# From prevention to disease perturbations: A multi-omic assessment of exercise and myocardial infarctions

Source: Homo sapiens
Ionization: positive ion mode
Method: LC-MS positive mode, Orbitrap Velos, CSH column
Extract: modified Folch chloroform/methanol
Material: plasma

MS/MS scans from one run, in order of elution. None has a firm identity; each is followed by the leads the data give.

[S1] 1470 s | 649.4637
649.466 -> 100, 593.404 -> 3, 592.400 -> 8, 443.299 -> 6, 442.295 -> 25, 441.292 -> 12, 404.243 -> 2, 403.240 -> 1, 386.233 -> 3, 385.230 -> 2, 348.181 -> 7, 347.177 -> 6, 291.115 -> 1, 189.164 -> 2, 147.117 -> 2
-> Tentative composition C42H64O3P+. What was isolated is the M+2 isotope of that ion.

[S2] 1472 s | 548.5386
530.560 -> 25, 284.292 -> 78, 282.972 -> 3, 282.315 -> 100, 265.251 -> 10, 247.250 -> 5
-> Tentatively the lipid Cer 36:1;O2 (C36H71NO3, [M+H-H2O]+).

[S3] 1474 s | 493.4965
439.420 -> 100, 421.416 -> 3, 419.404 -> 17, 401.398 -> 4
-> Tentative composition C33H65O2+. A better scan would help confirm this. Much of the strong signal is not assigned to this ion.

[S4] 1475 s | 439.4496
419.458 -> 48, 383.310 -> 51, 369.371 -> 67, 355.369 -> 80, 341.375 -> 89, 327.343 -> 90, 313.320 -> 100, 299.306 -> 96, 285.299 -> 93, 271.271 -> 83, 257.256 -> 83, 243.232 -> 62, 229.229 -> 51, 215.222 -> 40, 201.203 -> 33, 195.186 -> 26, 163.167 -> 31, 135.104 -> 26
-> Composition C29H59O2+; not identified further. A better scan would help confirm this. Much of the strong signal is not assigned to this ion.

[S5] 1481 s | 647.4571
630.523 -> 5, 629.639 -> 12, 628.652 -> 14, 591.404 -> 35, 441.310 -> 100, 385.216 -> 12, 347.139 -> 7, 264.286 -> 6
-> Composition C42H64O3P+; not identified further. A better scan would help confirm this.

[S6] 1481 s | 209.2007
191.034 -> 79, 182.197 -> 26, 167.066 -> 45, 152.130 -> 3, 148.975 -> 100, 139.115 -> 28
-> Composition C13H25N2+; not identified further. A better scan would help confirm this. Much of the strong signal is not assigned to this ion.

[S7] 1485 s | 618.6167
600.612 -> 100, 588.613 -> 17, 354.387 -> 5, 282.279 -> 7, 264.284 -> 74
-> Tentative composition C41H80NO2+. A better scan would help confirm this.

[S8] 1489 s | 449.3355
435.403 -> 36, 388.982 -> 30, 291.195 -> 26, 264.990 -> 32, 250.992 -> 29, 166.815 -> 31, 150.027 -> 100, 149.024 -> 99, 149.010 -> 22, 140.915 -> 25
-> Tentative composition C26H45N2O4+. A better scan would help confirm this.

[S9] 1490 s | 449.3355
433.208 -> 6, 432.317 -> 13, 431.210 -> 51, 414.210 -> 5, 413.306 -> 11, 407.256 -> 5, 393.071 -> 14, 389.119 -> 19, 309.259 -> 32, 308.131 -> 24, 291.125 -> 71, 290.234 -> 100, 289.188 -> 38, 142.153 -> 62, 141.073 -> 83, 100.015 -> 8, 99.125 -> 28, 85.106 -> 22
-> Tentative composition C26H45N2O4+. A better scan would help confirm this. Much of the strong signal is not assigned to this ion.

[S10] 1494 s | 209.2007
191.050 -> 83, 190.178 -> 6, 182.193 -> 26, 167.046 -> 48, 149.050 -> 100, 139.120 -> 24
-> Composition C13H25N2+; not identified further. A better scan would help confirm this. Much of the strong signal is not assigned to this ion.

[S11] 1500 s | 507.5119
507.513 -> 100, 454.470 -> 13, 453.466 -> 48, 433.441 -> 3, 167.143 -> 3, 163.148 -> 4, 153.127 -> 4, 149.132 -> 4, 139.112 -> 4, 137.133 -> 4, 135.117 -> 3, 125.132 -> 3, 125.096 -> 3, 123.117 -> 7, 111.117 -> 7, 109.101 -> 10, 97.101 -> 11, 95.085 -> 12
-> Tentative composition C34H67O2+. (p = 0.52).
Annotated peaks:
m/z 95.085 C7H11+
m/z 97.101 C7H13+
m/z 109.101 C8H13+
m/z 111.117 C8H15+
m/z 123.117 C9H15+
m/z 125.096 C8H13O+
m/z 125.132 C9H17+
m/z 135.117 C10H15+
m/z 137.133 C10H17+
m/z 139.112 C9H15O+
m/z 149.132 C11H17+
m/z 153.127 C10H17O+
m/z 163.148 C12H19+
m/z 167.143 C11H19O+
m/z 433.441 C30H57O+ loss of C4H10O
m/z 453.466 C30H61O2+ loss of C4H6
m/z 507.513 C34H67O2+ (precursor)

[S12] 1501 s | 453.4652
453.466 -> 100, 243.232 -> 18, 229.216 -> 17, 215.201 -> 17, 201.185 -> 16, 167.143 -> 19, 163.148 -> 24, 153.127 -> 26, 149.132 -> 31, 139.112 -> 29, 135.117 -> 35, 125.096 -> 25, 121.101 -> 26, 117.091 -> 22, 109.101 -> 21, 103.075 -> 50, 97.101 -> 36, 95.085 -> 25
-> [M+H]+ of C30H60O2; a weak lead is methyl nonacosanoate, CCCCCCCCCCCCCCCCCCCCCCCCCCCCC(=O)OC or something close to it. Likely class: Fatty Acyls. (p = 0.51).
Candidates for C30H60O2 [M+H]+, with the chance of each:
methyl nonacosanoate, CCCCCCCCCCCCCCCCCCCCCCCCCCCCC(=O)OC, p=0.37
ethyl octacosanoate, CCCCCCCCCCCCCCCCCCCCCCCCCCCC(=O)OCC, p=0.06
Octyl docosanoate, CCCCCCCCCCCCCCCCCCCCCC(=O)OCCCCCCCC, p=0.04
other, p=0.53
Annotated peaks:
m/z 95.085 C7H11+
m/z 97.101 C7H13+
m/z 103.075 C5H11O2+
m/z 109.101 C8H13+
m/z 117.091 C6H13O2+
m/z 121.101 C9H13+
m/z 125.096 C8H13O+
m/z 135.117 C10H15+
m/z 139.112 C9H15O+
m/z 149.132 C11H17+
m/z 153.127 C10H17O+
m/z 163.148 C12H19+
m/z 167.143 C11H19O+
m/z 201.185 C12H25O2+
m/z 215.201 C13H27O2+
m/z 229.216 C14H29O2+
m/z 243.232 C15H31O2+
m/z 453.466 C30H61O2+ (precursor)

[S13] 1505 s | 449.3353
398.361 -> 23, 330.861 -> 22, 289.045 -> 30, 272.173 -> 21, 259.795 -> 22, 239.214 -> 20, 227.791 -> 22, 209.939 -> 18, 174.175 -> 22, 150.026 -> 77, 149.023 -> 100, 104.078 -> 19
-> Tentative composition C26H45N2O4+. A better scan would help confirm this.

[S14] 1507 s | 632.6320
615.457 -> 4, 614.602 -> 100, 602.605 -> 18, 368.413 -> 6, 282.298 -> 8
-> Probably Cer 42:1;O2, C42H83NO3, as [M+H-H2O]+. A better scan would help confirm this. (p = 0.76).
Annotated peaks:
m/z 614.602 C42H78O2+•

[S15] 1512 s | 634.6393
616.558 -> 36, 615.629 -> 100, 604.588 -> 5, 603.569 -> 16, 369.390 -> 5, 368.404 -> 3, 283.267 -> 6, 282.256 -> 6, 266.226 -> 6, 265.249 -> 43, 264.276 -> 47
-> Tentative composition C42H82NO2+. What was isolated is the M+2 isotope of that ion.
